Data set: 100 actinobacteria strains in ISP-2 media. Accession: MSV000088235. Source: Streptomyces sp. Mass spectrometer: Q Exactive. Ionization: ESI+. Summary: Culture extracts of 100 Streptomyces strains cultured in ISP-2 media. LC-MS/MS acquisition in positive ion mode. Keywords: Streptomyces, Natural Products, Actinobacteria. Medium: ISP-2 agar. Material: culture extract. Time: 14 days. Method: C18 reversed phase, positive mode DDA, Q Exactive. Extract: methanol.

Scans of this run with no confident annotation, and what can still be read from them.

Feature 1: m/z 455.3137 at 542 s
strong (>30%): 455.313 [C27H44NaO4+ (precursor)]
medium (5-30%): 123.042 [C5H8NaO2+] 209.078 [C9H14NaO4+] 137.057 [C6H10NaO2+] 325.162 181.083 [C8H14NaO3+] 193.084 [C9H14NaO3+] 267.121
weak (<5%): 113.060 [C6H9O2+] 237.110 [C11H18NaO4+] 329.171 [C18H26NaO4+] 223.095 [C10H16NaO4+] 315.157 [C17H24NaO4+] 265.140 [C13H22NaO4+] 211.094 [C9H16NaO4+] 295.151 251.125 [C12H20NaO4+] 123.081 [C8H11O+] 399.360 103.067 195.099 [C9H16NaO3+] 262.256 173.043 189.802
Assignment: Tentative composition C27H44NaO4+. Another ion of the same compound would help confirm this.

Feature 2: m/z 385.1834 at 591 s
strong (>30%): 255.121 [C11H20NaO5+] 123.042 [C5H8NaO2+] 137.058 [C6H10NaO2+] 385.184 [C17H30NaO8+ (precursor)]
medium (5-30%): 183.063 [C7H12NaO4+] 197.078 [C8H14NaO4+] 181.084 [C8H14NaO3+] 179.068 [C8H12NaO3+] 237.110 [C11H18NaO4+] 121.062 [C6H10NaO+] 256.124 253.105 [C11H18NaO5+] 164.081 125.021 [C4H6NaO3+] 179.104 [C9H16NaO2+] 193.084 [C9H14NaO3+] 311.147 [C14H24NaO6+] 209.078 [C9H14NaO4+] 195.099 [C9H16NaO3+] 138.065 336.367 223.095 [C10H16NaO4+] 225.073 [C9H14NaO5+]
weak (<5%): 151.073 [C7H12NaO2+] 189.089 [C10H14NaO2+] 288.007 121.145 129.146 182.144
Assignment: Tentative composition C17H30NaO8+.

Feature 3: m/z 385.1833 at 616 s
strong (>30%): 255.121 [C11H20NaO5+] 123.042 [C5H8NaO2+] 137.058 [C6H10NaO2+] 385.184 [C17H30NaO8+ (precursor)]
medium (5-30%): 183.063 [C7H12NaO4+] 181.084 [C8H14NaO3+] 197.079 [C8H14NaO4+] 138.065 121.063 [C6H10NaO+] 237.110 [C11H18NaO4+] 125.021 [C4H6NaO3+] 311.146 [C14H24NaO6+] 253.105 [C11H18NaO5+] 179.104 [C9H16NaO2+] 256.124 195.100 [C9H16NaO3+] 179.068 [C8H12NaO3+] 165.052 [C7H10NaO3+] 139.073 [C6H12NaO2+] 345.205 295.151 [C14H24NaO5+] 193.084 [C9H14NaO3+]
weak (<5%): 223.094 [C10H16NaO4+] 164.081 269.137 124.045 277.769 150.849 221.115 162.050 101.946 125.131 212.020 298.821 182.868
Assignment: Tentative composition C17H30NaO8+.

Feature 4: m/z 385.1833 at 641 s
strong (>30%): 255.121 [C11H20NaO5+] 123.042 [C5H8NaO2+] 137.058 [C6H10NaO2+] 385.184 [C17H30NaO8+ (precursor)]
medium (5-30%): 183.063 [C7H12NaO4+] 197.079 [C8H14NaO4+] 181.084 [C8H14NaO3+] 121.063 [C6H10NaO+] 311.147 [C14H24NaO6+] 125.021 [C4H6NaO3+] 237.110 [C11H18NaO4+] 138.065 179.104 [C9H16NaO2+] 179.068 [C8H12NaO3+] 256.124 195.099 [C9H16NaO3+] 253.105 [C11H18NaO5+] 223.094 [C10H16NaO4+] 164.081
weak (<5%): 193.083 [C9H14NaO3+] 209.079 [C9H14NaO4+] 165.053 [C7H10NaO3+] 345.131 163.073 124.045 139.073 177.089 293.173 255.785 235.130 295.150 358.866 357.950 134.884 315.077 277.700
Assignment: Tentative composition C17H30NaO8+.

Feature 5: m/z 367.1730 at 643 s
strong (>30%): 367.173 [C17H28NaO7+ (precursor)] 123.042 [C5H8NaO2+] 237.110 [C11H18NaO4+] 137.058 [C6H10NaO2+] 179.068 [C8H12NaO3+]
medium (5-30%): 193.084 [C9H14NaO3+] 181.084 [C8H14NaO3+] 293.136 [C14H22NaO5+] 209.079 [C9H14NaO4+] 191.029 325.163 [C15H26NaO6+] 265.142 [C13H22NaO4+] 327.143 121.062 [C6H10NaO+] 125.021 [C4H6NaO3+] 223.094 [C10H16NaO4+] 158.964 253.105 [C11H18NaO5+] 195.099 [C9H16NaO3+] 307.152 [C15H24NaO5+] 309.131 [C14H22NaO6+] 164.081 177.089 [C9H14NaO2+] 163.073 [C8H12NaO2+] 325.127 [C14H22NaO7+] 165.053 [C7H10NaO3+] 279.157 [C14H24NaO4+] 307.189 249.110 [C12H18NaO4+] 197.079 [C8H14NaO4+] 153.052 [C6H10NaO3+] 162.998 251.125 [C12H20NaO4+] 219.099 [C11H16NaO3+] 207.100 [C10H16NaO3+] 221.115 [C11H18NaO3+]
Assignment: C17H28NaO7+; most likely C17H28O7 as [M+Na]+. No structure assigned.

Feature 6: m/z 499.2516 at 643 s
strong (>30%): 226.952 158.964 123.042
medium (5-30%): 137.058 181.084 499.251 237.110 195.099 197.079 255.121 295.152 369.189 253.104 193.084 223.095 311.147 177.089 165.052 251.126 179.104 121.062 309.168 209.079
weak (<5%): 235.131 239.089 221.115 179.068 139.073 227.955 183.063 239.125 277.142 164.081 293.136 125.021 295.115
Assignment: Tentative composition C23H40NaO10+. Much of the strong signal is not assigned to this ion.

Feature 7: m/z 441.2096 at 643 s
strong (>30%): 123.042 [C5H8NaO2+] 137.058 [C6H10NaO2+] 237.110 [C11H18NaO4+] 311.147 [C14H24NaO6+] 441.210 [C20H34NaO9+ (precursor)]
medium (5-30%): 181.084 [C8H14NaO3+] 251.126 [C12H20NaO4+] 197.079 [C8H14NaO4+] 179.068 [C8H12NaO3+] 253.105 [C11H18NaO5+] 193.084 [C9H14NaO3+] 209.079 [C9H14NaO4+] 121.062 [C6H10NaO+] 177.089 [C9H14NaO2+] 255.121 [C11H20NaO5+] 239.089 [C10H16NaO5+] 309.132 [C14H22NaO6+] 195.100 [C9H16NaO3+] 235.131 [C12H20NaO3+] 223.094 [C10H16NaO4+] 165.052 [C7H10NaO3+] 353.194 [C17H30NaO6+] 253.141 [C12H22NaO4+] 221.115 [C11H18NaO3+] 311.184 367.173 164.081 125.021 [C4H6NaO3+] 225.074 [C9H14NaO5+] 210.082
weak (<5%): 195.063 [C8H12NaO4+] 139.073 [C6H12NaO2+] 267.120 [C12H20NaO5+] 281.101 [C12H18NaO6+] 327.228 325.163
Assignment: C20H34NaO9+; most likely C20H34O9 as [M+Na]+. No structure assigned.

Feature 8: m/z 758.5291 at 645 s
strong (>30%): 701.474 [C36H71NaO9P+] 603.497 164.009 [C2H8NNaO4P+]
medium (5-30%): 120.966 702.477 581.515 226.952 616.542 [C36H75NO4P+] 594.556 715.481 742.505 604.500 333.277 [C20H38NaO2+] 617.548 [C38H74NaO4+] 429.238 [C20H39NaO6P+] 714.469 [C36H70NNaO9P+] 347.293 240.967 595.559 123.042 [C5H8NaO2+] 616.499 200.952 158.964 617.504 [C37H71NaO3P+]
weak (<5%): 443.254 [C21H41NaO6P+] 142.948 350.943 742.754 195.100 701.537 132.987 165.012 137.058 582.519 346.281 758.527 [C39H78NNaO9P+ (precursor)]
Assignment: Tentatively the lipid PE 34:0;O (C39H78NO9P, [M+Na]+).

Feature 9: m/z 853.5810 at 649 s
strong (>30%): 593.551 [C38H73O4+]
medium (5-30%): 594.555 109.101 [C8H13+] 239.237 [C16H31O+] 123.117 [C9H15+]
weak (<5%): 111.117 [C8H15+] 137.133 355.323 125.133 151.148
Assignment: Likely the lipid PI 35:0 (C44H85O13P, [M+H]+).
